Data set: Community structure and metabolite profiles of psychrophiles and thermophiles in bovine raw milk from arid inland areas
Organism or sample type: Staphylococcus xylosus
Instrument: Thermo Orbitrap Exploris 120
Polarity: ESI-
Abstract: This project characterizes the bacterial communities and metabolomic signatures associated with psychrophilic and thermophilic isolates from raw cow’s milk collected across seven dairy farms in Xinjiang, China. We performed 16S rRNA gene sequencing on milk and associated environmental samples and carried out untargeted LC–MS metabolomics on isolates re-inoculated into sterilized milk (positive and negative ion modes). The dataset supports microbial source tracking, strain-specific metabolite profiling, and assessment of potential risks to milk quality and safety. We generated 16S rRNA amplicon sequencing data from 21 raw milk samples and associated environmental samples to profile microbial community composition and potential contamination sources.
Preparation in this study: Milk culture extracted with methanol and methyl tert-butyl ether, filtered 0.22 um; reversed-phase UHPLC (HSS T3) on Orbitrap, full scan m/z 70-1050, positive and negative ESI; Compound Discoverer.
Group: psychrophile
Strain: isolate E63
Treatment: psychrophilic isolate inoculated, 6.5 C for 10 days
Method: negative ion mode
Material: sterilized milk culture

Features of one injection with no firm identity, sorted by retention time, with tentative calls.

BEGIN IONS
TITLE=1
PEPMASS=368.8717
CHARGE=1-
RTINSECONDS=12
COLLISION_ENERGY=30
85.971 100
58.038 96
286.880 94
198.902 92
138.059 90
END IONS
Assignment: Likely inorganic or metal-containing ion.

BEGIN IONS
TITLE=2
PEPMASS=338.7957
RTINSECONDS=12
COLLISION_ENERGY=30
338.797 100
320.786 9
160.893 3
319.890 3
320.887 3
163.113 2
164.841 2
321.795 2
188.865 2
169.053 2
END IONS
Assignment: Likely inorganic or metal-containing ion.

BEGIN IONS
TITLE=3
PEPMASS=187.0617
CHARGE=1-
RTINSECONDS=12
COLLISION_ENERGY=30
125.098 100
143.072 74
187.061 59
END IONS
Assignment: Likely formula C8H12O5 ([M-H]-, ion C8H11O5-).

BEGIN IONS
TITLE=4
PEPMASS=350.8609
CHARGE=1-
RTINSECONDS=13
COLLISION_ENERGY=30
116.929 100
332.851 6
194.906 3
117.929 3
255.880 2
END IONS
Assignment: Likely inorganic or metal-containing ion.

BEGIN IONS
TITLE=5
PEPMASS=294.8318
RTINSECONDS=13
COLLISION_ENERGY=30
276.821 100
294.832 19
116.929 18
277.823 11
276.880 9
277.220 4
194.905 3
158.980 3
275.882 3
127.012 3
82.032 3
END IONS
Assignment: Likely inorganic or metal-containing ion.

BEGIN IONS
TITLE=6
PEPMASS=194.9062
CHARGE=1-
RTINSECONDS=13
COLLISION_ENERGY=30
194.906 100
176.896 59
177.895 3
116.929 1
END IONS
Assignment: Likely inorganic or metal-containing ion.

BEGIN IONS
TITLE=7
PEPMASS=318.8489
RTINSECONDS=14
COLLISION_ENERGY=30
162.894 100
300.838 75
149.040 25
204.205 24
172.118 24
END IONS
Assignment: Likely inorganic or metal-containing ion. This scan alone may not settle the call.

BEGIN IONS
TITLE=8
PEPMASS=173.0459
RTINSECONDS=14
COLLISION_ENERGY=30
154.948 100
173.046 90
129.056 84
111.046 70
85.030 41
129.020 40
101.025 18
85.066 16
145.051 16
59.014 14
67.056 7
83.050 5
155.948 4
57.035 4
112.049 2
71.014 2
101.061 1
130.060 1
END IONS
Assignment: Likely formula C7H10O5 ([M-H]-, ion C7H9O5-).
Peak formulas, by exact mass: 59.014 C2H3O2-; 67.056 C5H7-; 83.050 C5H7O-; 85.030 C4H5O2-; 85.066 C5H9O-; 101.025 C4H5O3-; 111.046 C6H7O2-; 129.020 C5H5O4-; 129.056 C6H9O3-; 145.051 C6H9O4-; 173.046 C7H9O5- precursor
Candidates for C7H10O5 [M-H]-, with the chance of each: 2-Oxoheptanedioic acid, O=C(O)CCCCC(=O)C(=O)O, p=0.30; C=C(C(=O)O)C(O)CCC(=O)O (in silico), p=0.05; 2-(2-oxoethyl)pentanedioic acid, O=CCC(CCC(=O)O)C(=O)O, p=0.04; O=C(O)CCC1OC(=O)CC1O (in silico), p=0.03; not listed, p=0.58

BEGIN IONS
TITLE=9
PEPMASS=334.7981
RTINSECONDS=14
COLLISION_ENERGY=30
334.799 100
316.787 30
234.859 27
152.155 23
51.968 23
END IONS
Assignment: Likely inorganic or metal-containing ion.

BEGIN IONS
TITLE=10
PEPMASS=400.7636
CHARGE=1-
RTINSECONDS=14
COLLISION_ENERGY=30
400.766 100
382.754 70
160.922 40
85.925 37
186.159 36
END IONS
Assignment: Likely inorganic or metal-containing ion.

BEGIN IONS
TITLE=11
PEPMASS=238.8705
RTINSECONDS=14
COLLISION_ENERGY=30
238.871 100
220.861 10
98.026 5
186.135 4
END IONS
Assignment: Likely inorganic or metal-containing ion. This scan alone may not settle the call.

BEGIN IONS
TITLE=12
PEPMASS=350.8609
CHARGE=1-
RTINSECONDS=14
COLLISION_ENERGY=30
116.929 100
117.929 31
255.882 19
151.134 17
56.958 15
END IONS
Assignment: Likely inorganic or metal-containing ion.

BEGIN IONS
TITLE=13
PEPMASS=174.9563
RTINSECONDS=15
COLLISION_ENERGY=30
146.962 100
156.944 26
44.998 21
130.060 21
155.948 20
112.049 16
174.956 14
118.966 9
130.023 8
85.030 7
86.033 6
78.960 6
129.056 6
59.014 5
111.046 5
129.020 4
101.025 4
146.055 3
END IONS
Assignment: Losses from the precursor: CO to 146.962. Formula: undetermined. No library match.

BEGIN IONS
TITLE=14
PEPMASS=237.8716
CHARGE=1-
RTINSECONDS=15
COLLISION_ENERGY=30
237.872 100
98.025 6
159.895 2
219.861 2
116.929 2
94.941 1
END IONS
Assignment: Likely inorganic or metal-containing ion. This scan alone may not settle the call.

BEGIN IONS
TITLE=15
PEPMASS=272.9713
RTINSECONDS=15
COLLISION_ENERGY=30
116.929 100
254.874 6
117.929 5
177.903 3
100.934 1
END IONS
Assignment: Likely inorganic or metal-containing ion. The spectrum may be mixed.
